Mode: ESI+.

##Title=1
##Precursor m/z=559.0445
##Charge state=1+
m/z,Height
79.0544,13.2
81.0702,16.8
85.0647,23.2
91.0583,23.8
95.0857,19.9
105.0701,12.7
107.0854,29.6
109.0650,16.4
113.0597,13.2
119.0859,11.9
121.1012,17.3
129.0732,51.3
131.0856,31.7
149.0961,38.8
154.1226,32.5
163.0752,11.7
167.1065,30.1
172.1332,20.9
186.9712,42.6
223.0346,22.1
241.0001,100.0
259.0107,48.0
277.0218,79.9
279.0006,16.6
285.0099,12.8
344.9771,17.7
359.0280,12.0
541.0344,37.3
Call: Precursor loses H2O to 541.0344. Low-mass fragments fit 172.1332 C9H18NO2+, 154.1226 C9H16NO+, 149.0961 C10H13O+, 131.0856 C10H11+, 121.1012 C9H13+, 119.0859 C9H11+, 113.0597 C6H9O2+, 109.0650 C7H9O+, 107.0854 C8H11+, 105.0701 C8H9+, 95.0857 C7H11+, 85.0647 C5H9O+, 81.0702 C6H9+, 79.0544 C6H7+. Retention 10.5 min.

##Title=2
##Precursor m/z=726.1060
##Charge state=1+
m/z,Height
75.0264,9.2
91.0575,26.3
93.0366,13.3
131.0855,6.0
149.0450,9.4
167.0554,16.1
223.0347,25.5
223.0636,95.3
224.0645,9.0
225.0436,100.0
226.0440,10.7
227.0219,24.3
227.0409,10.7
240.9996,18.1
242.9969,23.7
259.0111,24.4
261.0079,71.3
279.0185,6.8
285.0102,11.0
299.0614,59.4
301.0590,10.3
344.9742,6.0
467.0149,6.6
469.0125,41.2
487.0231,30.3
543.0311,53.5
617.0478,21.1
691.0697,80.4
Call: Precursor loses H2O + NH3 to 691.0697. Low-mass fragments fit 149.0450 C5H9O5+, 131.0855 C10H11+. Retention 11.3 min.

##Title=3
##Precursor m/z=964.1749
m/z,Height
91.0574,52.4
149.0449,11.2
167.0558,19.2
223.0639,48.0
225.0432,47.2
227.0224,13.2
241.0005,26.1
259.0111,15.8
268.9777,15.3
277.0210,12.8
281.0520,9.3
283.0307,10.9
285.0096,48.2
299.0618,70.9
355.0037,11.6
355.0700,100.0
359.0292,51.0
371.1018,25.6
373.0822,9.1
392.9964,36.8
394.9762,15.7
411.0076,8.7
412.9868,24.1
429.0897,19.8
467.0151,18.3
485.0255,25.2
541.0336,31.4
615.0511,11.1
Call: Reads as siloxane background ion. (p = 0.95). Retention 12.6 min.

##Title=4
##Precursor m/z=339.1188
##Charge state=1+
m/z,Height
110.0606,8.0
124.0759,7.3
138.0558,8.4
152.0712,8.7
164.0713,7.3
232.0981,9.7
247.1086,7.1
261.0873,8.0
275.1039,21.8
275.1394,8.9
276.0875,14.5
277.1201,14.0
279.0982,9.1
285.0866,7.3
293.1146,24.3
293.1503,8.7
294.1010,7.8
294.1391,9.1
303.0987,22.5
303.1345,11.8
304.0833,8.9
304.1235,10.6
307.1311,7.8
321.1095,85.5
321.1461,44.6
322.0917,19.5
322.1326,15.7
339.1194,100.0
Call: Likely formula C15H18N2O7 ([M+H]+, ion C15H19N2O7+). Retention 0.7 min.

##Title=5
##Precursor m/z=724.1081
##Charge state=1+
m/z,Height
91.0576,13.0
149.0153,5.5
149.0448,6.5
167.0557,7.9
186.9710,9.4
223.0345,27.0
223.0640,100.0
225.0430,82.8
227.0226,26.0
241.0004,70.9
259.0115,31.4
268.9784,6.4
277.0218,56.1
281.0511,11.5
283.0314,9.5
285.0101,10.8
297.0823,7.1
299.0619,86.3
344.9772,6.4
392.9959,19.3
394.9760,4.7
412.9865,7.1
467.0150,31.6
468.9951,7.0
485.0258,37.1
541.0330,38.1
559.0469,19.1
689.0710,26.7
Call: Precursor loses H2O + NH3 to 689.0710. Low-mass fragments fit 149.0448 C5H9O5+. Retention 11.1 min.

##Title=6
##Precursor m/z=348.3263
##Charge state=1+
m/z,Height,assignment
79.0545,5.9,C6H7+
81.0700,17.6,C6H9+
85.0649,6.9,C5H9O+
91.0542,10.7,C7H7+
93.0699,34.3,C7H9+
95.0856,15.5,C7H11+
99.0441,100.0,
105.0335,5.4,C7H5O+
105.0699,10.5,C8H9+
107.0492,17.0,C7H7O+
107.0855,15.7,C8H11+
109.1012,9.2,C8H13+
115.0754,8.7,
119.0856,5.5,C9H11+
121.1010,9.8,C9H13+
125.0959,6.1,C8H13O+
133.1012,14.4,C10H13+
147.1170,7.1,C11H15+
163.0753,6.1,
165.1276,5.6,C11H17O+
200.1642,6.8,
240.2686,8.6,C16H34N+
242.2841,6.0,C16H36N+
249.1264,6.5,
277.2166,10.8,
285.1839,5.5,
313.1819,5.8,
348.3264,46.2,C23H42NO+ precursor
Call: Composition C23H42NO+; not identified further. This scan alone may not settle the call. (p = 0.97). Retention 10.0 min.

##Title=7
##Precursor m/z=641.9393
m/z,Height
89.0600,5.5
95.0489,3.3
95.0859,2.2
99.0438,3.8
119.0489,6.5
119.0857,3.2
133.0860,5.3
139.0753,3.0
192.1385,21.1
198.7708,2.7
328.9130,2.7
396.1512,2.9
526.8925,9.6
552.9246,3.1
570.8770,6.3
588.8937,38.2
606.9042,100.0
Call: Low-mass fragments fit 133.0860 C6H13O3+, 89.0600 C4H9O2+. Retention 7.9 min.

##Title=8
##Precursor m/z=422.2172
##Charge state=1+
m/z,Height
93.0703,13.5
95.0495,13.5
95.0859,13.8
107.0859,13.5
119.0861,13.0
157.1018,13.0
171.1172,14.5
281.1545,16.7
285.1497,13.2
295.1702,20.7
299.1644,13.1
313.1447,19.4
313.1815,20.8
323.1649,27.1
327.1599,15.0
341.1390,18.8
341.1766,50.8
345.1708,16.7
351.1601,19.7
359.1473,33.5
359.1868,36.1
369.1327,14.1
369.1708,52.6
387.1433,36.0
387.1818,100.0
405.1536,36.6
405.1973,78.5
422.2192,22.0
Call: Likely formula C22H28O7 ([M+NH4]+, ion C22H32NO7+). Retention 6.6 min.

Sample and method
Source given for the study: environmental samples
Instrument: Q Exactive
Study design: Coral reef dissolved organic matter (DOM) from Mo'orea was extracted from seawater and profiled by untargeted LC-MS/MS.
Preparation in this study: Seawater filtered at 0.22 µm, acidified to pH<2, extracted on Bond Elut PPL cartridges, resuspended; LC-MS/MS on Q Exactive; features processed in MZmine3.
Material: seawater DOM (PPL extract)
Setting: coral reef, Mo'orea
Method: Q Exactive LC-MS/MS, PPL extract
Title: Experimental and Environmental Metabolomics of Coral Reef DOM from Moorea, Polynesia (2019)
